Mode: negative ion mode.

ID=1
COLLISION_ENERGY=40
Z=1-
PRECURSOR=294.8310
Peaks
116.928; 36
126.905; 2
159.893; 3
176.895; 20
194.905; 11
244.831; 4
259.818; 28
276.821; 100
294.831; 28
Likely inorganic or metal-containing ion. Estimated probability 0.80. Retention 2.1 min.

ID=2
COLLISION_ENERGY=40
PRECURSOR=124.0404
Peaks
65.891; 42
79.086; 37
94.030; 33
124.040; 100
C6H6NO2-; most likely C6H7NO2 as [M-H]-. No structure assigned. Retention 2.1 min.

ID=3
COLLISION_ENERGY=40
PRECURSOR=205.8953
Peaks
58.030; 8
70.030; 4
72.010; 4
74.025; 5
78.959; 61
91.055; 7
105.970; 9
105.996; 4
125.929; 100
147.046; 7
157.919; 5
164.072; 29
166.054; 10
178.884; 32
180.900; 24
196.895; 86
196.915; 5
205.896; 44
Likely inorganic or metal-containing ion. Estimated probability 0.80. Retention 2.2 min.

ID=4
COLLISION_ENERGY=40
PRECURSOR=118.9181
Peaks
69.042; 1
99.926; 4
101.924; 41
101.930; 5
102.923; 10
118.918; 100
Likely inorganic or metal-containing ion. Estimated probability 0.80. The spectrum may be mixed. Retention 2.2 min.

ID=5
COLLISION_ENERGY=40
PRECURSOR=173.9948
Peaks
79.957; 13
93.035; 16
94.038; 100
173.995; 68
The ion is C6H5O4S-. The selected precursor is its M+1 isotope peak. Retention 2.2 min.

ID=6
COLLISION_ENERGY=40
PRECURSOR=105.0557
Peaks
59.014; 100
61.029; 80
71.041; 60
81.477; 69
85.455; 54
C4H9O3-; most likely C4H10O3 as [M-H]-. No structure assigned. Some main peaks are unassigned, so the spectrum may be mixed. Retention 2.2 min.

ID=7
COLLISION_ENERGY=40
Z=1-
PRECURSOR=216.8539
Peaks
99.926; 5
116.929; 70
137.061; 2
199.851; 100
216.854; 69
Likely inorganic or metal-containing ion. Estimated probability 0.80. Retention 2.3 min.

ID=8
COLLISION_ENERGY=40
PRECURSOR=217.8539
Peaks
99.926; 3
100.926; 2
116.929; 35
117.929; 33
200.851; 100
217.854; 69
Likely inorganic or metal-containing ion. Estimated probability 0.80. Retention 2.3 min.

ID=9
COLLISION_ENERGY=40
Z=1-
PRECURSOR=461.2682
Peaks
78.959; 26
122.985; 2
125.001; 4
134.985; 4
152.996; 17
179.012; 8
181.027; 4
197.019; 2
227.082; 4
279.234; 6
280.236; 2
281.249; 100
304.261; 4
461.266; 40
A weak lead: LPA 20:2, C23H43O7P, [M-H]-. Estimated probability 0.64. Retention 2.3 min.
Fragment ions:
  m/z 78.959 O3P-
  m/z 134.985 C3H4O4P-
  m/z 152.996 C3H6O5P-
  m/z 179.012 C5H8O5P-
  m/z 279.234 C18H31O2-
  m/z 281.249 C18H33O2-
  m/z 461.266 C23H42O7P- (precursor)

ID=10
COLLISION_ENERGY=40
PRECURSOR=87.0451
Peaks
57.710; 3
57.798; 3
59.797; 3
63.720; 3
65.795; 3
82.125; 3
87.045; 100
Ion formula probably C4H7O2-. This ion alone may not settle the call. Retention 2.3 min.

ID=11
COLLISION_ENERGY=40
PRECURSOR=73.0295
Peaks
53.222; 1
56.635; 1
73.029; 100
Ion formula probably C3H5O2-. This scan alone may not settle the call. Retention 2.3 min.

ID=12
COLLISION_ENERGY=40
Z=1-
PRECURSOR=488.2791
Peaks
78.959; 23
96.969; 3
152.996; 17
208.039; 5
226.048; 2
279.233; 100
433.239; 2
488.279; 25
Formula candidates: C24H43NO7P- 0.85. If right, neutral C24H44NO7P, [M-H]-. If C24H43NO7P-: fragments: 279.233 C18H31O2-, 208.039 C6H11NO5P-, 152.996 C3H6O5P-, 78.959 O3P-. Retention 2.3 min.

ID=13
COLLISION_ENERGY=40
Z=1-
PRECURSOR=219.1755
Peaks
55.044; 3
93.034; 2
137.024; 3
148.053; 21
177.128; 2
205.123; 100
Ion formula probably C15H23O-. Some main peaks are unassigned, so the spectrum may be mixed. Retention 2.4 min.

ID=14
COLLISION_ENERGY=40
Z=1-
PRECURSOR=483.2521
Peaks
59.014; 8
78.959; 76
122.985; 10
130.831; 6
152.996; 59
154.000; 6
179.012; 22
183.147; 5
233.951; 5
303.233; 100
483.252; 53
Ion formula probably C25H40O7P-. Estimated probability 0.63. Retention 2.4 min.
Fragment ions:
  m/z 59.014 C2H3O2-
  m/z 78.959 O3P-
  m/z 122.985 C2H4O4P-
  m/z 152.996 C3H6O5P-
  m/z 179.012 C5H8O5P-
  m/z 303.233 C20H31O2-
  m/z 483.252 C25H40O7P- (precursor)

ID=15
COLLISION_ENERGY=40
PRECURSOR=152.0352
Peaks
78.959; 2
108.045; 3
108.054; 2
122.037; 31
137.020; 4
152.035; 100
C7H6NO3-; most likely C7H7NO3 as [M-H]-. No structure assigned. Retention 2.4 min.

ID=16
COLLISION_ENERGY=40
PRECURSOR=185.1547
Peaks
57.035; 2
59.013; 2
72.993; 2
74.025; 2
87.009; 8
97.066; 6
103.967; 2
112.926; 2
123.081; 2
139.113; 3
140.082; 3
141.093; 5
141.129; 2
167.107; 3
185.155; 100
C11H21O2-; most likely C11H22O2 as [M-H]-. No structure assigned. Class: Fatty Acyls. Estimated probability 0.94. Retention 2.4 min.
Fragment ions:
  m/z 57.035 C3H5O-
  m/z 59.013 C2H3O2-
  m/z 97.066 C6H9O- loss of C5H12O
  m/z 123.081 C8H11O- loss of C3H10O
  m/z 139.113 C9H15O- loss of C2H6O
  m/z 141.093 C8H13O2- loss of C3H8
  m/z 141.129 C9H17O- loss of C2H4O
  m/z 185.155 C11H21O2- (precursor)

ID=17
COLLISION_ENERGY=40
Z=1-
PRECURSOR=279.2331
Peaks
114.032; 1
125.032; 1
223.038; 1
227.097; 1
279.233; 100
Ion formula probably C18H31O2-. Retention 2.5 min.

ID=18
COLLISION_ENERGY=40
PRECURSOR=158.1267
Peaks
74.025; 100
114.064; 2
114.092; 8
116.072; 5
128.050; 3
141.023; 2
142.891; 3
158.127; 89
No confident match or formula. Retention 2.5 min.

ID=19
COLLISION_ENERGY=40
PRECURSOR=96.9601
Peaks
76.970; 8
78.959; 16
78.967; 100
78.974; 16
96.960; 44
Likely inorganic or metal-containing ion. Estimated probability 0.80. Retention 2.5 min.

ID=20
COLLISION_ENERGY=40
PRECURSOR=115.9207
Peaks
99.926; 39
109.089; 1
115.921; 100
Likely inorganic or metal-containing ion. Estimated probability 0.65. Retention 2.5 min.

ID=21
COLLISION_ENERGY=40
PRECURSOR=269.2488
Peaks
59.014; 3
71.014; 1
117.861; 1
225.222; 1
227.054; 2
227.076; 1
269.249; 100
Ion formula probably C17H33O2-. Estimated probability 0.90. Retention 2.5 min.
Fragment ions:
  m/z 59.014 C2H3O2-
  m/z 71.014 C3H3O2-
  m/z 225.222 C15H29O- loss of C2H4O
  m/z 269.249 C17H33O2- (precursor)

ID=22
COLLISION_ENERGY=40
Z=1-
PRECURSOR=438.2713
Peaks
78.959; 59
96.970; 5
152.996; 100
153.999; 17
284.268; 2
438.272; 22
A weak lead: LPA 18:0, C21H43O7P, [M-H]-. The selected precursor is its M+1 isotope peak. Estimated probability 0.61. Retention 2.5 min.

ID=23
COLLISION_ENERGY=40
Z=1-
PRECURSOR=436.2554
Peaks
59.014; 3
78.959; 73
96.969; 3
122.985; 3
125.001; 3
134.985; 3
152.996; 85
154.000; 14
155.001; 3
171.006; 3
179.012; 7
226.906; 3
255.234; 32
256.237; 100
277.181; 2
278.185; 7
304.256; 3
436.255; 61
The ion is C21H40O7P-. Class: Glycerophospholipids. The selected precursor is its M+1 isotope peak. Estimated probability 0.98. Retention 2.5 min.

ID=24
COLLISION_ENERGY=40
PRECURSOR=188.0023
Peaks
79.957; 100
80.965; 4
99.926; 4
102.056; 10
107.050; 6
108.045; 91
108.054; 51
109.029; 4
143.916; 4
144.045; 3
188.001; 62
Mass differences fit SO3 to 108.045. Retention 2.5 min.

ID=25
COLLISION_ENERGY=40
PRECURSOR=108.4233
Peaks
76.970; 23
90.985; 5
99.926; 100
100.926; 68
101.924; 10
Likely inorganic or metal-containing ion. Estimated probability 0.80. Retention 2.6 min.

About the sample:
Mass spectrometer: Thermo Q Exactive HF-X Orbitrap
Preparation in this study: Serum extracted with 10 volumes ice-cold 80% methanol with 13C6-hippuric acid internal standard; HILIC (SeQuant ZIC-pHILIC) LC-MS on Q Exactive HF-X, full MS with polarity switching; pooled QC with data-dependent MS/MS.
Sample metadata: run type: pooled QC; method: negative ion data-dependent MS/MS; chromatography: HILIC; SeQuant ZIC- pHILIC (150 x 2.1mm,5um); material: Blood (serum)
Dataset: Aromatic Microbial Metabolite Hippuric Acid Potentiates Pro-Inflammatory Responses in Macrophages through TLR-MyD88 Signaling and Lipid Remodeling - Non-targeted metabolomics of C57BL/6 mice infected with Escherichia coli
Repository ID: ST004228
